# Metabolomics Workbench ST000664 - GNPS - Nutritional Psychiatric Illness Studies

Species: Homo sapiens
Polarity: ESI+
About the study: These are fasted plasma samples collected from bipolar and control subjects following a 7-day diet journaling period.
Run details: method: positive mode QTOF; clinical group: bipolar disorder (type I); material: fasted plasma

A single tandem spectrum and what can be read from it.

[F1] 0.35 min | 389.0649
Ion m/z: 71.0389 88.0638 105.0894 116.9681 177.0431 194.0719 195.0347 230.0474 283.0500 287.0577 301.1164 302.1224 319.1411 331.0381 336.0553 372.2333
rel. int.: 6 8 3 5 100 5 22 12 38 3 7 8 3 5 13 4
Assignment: Formula candidates: C18H12F3N4OS+ (score 0.47, explains 72%).
